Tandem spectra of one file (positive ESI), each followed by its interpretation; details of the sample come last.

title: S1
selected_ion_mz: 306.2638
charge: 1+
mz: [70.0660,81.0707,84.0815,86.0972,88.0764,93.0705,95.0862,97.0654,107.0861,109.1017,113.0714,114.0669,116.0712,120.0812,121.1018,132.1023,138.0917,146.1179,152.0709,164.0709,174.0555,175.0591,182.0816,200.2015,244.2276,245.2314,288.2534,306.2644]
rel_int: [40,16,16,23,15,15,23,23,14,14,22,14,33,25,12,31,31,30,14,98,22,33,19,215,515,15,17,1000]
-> Ion formula probably C16H36NO4+. The call may need more than this one scan. RT = 10.6 min.
Structure candidates for C16H35NO4 [M+H]+, most likely first: 2-[2-[2-(2-hydroxyethoxy)ethyl-octylamino]ethoxy]ethanol, CCCCCCCCN(CCOCCO)CCOCCO: 35%; other: 65%

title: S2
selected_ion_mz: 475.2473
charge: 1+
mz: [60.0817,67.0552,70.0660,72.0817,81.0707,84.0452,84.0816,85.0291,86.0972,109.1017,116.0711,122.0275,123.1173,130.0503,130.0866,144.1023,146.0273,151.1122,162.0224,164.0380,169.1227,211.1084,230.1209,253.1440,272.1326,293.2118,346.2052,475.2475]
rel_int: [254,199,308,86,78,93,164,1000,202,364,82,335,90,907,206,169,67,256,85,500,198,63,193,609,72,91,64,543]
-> Assigned ions: 253.1440 C14H21O4+, 164.0380 C5H10NO3S+, 130.0503 C5H8NO3+, 122.0275 C3H8NO2S+, 109.1017 C8H13+, 85.0291 C4H5O2+. Ion C22H39N2O7S+, likely [M+H]+ of C22H38N2O7S; structure open. RT = 10.6 min.
Structure candidates for C22H38N2O7S [M+H]+, most likely first: CCCCCC=CC(CC(=O)OC(CC(=O)[O-])C[N+](C)(C)C)SCC(NC(C)=O)C(=O)O (in silico): 15%; other: 85%

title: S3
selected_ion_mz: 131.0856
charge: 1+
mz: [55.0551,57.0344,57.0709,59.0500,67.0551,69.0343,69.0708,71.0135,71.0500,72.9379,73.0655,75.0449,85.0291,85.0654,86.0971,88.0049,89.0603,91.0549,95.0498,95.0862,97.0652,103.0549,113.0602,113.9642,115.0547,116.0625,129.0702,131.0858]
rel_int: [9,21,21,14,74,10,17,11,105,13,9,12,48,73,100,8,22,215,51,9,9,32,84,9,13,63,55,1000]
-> Losses from the precursor: C2H4 to 103.0549. Fragments with one fitting formula: 129.0702 C10H9+, 115.0547 C9H7+, 103.0549 C8H7+, 91.0549 C7H7+, 69.0708 C5H9+, 67.0551 C5H7+, 57.0709 C4H9+. RT = 10.7 min

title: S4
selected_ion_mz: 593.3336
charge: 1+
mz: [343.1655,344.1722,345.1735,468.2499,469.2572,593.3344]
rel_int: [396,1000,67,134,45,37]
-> Main product ions: 468.2499 C26H34N3O5+, 343.1655 C19H23N2O4+. Ion C33H45N4O6+, likely [M+H]+ of C33H44N4O6; structure open. Class: Tetrapyrroles and derivatives. RT = 10.7 min.
Structure candidates for C33H44N4O6 [M+H]+, most likely first: CCC1=C(C)C(Cc2[nH]c(C=C3N=C(CC4NC(=O)C(C)C4CC)C(C)=C3CCC(=O)O)c(CCC(=O)O)c2C)NC1=O (in silico): 16%; other: 84%

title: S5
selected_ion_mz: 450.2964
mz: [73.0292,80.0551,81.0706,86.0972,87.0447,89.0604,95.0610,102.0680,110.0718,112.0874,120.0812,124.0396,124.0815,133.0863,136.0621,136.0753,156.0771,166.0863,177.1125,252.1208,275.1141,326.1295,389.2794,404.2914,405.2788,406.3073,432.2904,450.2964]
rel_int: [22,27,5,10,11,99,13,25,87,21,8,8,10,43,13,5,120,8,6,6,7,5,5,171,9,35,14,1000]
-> Composition C24H40N3O5+; not identified further. Class: Carboxylic acids and derivatives. A better scan would help confirm this. RT = 10.7 min

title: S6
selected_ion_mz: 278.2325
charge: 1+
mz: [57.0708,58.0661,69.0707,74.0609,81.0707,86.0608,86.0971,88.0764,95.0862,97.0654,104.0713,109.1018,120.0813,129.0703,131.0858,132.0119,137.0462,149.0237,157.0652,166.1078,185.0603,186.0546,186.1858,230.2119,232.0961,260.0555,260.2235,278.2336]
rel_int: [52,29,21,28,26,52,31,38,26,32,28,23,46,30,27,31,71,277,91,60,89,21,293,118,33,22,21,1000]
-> Fragments with one fitting formula: 104.0713 C4H10NO2+, 88.0764 C4H10NO+, 86.0971 C5H12N+, 74.0609 C3H8NO+, 69.0707 C5H9+, 58.0661 C3H8N+, 57.0708 C4H9+. RT = 10.7 min

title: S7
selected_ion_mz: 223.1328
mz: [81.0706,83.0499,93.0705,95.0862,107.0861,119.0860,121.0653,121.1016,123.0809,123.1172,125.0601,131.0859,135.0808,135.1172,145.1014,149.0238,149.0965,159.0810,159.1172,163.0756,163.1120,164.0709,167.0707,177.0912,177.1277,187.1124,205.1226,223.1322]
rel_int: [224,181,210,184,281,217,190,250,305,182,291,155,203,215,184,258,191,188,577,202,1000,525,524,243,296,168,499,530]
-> Losses from the precursor: H2O to 205.1226, C4H8 to 167.0707, C2H4O2 to 163.1120, CH2O2 + H2O to 159.1172. Fragments with one fitting formula: 159.1172 C12H15+, 145.1014 C11H13+, 135.1172 C10H15+, 121.1016 C9H13+, 119.0860 C9H11+, 107.0861 C8H11+, 93.0705 C7H9+, 81.0706 C6H9+. RT = 10.7 min

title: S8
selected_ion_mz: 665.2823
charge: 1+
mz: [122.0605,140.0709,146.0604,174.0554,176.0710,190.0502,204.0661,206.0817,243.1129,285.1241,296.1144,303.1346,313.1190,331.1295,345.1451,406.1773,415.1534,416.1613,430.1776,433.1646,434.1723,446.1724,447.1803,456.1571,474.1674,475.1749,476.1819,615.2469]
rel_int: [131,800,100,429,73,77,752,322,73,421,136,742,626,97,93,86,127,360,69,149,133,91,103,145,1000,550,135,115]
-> Assigned ions: 474.1674 C26H24N3O6+, 204.0661 C11H10NO3+, 140.0709 C7H10NO2+. Ion formula probably C34H41N4O10+. RT = 10.7 min

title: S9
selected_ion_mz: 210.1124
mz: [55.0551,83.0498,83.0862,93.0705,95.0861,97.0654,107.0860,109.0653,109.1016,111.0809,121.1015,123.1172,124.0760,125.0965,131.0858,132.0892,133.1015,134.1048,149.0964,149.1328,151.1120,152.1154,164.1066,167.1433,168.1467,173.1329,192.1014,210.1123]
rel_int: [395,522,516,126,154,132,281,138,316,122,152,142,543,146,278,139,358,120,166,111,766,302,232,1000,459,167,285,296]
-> Ion C11H16NO3+, likely [M+H]+ of C11H15NO3; structure open. A better scan would help confirm this. RT = 10.7 min

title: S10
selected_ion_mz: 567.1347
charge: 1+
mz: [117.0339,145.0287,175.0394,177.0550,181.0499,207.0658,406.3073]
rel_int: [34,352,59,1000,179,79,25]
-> Fragments: 207.0658 C11H11O4+, 181.0499 C9H9O4+, 177.0550 C10H9O3+, 145.0287 C9H5O2+. Ion formula probably C25H27O15+. RT = 10.7 min.
Structure candidates for C25H26O15 [M+H]+, most likely first: COc1cc(C=CC(=O)OC(C(=O)O)C(O)C(O)C(OC(=O)c2cc(OC)c(O)c(OC)c2)C(=O)O)ccc1O (in silico): 13%; other: 87%

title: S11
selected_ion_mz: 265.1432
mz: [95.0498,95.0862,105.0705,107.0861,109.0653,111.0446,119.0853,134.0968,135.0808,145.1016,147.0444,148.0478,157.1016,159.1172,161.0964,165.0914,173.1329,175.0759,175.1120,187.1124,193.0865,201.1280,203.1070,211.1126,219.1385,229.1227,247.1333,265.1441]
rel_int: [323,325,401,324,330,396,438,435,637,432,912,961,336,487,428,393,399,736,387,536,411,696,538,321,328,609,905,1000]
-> Fragment formulas: 247.1333 C15H19O3+, 201.1280 C14H17O+, 175.0759 C11H11O2+, 147.0444 C9H7O2+. Ion C15H21O4+, likely [M+H]+ of C15H20O4; structure open. RT = 10.7 min

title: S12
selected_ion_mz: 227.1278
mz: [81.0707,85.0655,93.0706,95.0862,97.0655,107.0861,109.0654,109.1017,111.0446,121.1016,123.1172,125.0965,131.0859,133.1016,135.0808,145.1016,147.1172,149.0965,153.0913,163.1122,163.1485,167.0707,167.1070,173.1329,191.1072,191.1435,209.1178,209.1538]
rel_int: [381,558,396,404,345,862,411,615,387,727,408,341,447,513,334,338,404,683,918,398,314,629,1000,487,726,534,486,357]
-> Ion C12H19O4+, likely [M+H]+ of C12H18O4; structure open. A better scan would help confirm this. RT = 10.7 min

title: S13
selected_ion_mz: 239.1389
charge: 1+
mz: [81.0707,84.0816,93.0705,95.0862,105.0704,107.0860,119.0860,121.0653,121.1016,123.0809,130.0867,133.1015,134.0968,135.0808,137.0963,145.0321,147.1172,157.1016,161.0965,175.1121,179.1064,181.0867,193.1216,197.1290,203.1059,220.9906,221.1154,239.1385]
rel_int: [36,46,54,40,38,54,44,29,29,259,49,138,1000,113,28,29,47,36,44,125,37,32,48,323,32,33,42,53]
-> Main product ions: 197.1290 C10H17N2O2+, 135.0808 C9H11O+, 134.0968 C9H12N+, 133.1015 C10H13+, 123.0809 C8H11O+, 107.0860 C8H11+. Ion formula probably C12H19N2O3+. RT = 10.8 min

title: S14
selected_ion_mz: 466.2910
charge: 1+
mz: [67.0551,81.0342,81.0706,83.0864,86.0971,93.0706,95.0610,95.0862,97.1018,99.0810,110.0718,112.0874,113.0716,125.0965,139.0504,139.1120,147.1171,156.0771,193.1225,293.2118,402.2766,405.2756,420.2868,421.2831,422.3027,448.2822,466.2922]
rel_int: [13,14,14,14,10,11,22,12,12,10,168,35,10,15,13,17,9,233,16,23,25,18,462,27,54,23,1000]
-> Ion C24H40N3O6+, likely [M+H]+ of C24H39N3O6; structure open. Class: Carboxylic acids and derivatives. A better scan would help confirm this. RT = 10.8 min

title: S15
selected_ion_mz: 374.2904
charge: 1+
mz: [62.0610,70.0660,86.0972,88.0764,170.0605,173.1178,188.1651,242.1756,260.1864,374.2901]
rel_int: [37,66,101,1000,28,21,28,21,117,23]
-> Ion formula probably C20H40NO5+. The call may need more than this one scan. RT = 10.8 min

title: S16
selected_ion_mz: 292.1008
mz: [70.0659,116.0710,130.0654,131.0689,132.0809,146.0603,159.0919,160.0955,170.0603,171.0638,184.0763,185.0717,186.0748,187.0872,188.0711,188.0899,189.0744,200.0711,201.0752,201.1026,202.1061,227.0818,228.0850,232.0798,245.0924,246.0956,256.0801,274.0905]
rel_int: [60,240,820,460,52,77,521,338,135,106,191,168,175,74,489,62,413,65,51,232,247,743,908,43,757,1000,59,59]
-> Composition C14H15N2O5+; not identified further. Class: Carboxylic acids and derivatives. What was isolated is the M+1 isotope of that ion. RT = 10.8 min

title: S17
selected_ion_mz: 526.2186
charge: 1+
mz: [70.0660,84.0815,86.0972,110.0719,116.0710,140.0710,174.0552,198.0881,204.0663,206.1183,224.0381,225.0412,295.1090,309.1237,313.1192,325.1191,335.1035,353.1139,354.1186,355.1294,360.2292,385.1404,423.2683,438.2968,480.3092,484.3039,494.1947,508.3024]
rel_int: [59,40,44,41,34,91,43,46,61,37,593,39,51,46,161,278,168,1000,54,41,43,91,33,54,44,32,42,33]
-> Fragments: 353.1139 C19H17N2O5+, 335.1035 C19H15N2O4+, 325.1191 C18H17N2O4+. Ion formula probably C27H32N3O8+. RT = 10.8 min

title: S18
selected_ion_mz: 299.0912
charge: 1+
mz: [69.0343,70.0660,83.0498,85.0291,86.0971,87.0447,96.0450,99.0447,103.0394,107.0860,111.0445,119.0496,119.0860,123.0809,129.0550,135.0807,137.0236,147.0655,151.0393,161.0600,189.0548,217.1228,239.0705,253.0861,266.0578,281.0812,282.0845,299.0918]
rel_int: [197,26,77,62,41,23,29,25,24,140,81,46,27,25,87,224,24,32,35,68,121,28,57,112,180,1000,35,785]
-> Main product ions: 281.0812 C17H13O4+, 189.0548 C11H9O3+, 135.0807 C9H11O+, 69.0343 C4H5O+. Ion C17H15O5+, likely [M+H]+ of C17H14O5; structure open. RT = 10.8 min

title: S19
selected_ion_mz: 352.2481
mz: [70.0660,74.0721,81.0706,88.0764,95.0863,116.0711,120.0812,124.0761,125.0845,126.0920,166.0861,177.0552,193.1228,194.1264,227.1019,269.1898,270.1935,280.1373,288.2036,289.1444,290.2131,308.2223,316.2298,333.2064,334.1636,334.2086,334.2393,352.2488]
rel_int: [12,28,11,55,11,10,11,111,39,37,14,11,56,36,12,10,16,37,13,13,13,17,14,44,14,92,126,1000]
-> Ion C20H34NO4+, likely [M+H]+ of C20H33NO4; structure open. A better scan would help confirm this. RT = 10.9 min

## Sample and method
Species: Mus musculus
MS platform: Q-Exactive
Preparation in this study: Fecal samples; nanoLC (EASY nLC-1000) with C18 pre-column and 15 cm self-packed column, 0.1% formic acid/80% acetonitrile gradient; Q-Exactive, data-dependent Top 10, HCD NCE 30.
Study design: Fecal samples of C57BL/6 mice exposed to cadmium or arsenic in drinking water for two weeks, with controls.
Method: nanoLC Q-Exactive positive DDA
Material: feces
Medium: drinking water
Strain: C57BL/6
Time: 2 weeks exposure
Title: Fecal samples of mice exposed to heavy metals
Tags: C57BL/6, heavy metal exposure, gut microbiome, gut metabolites
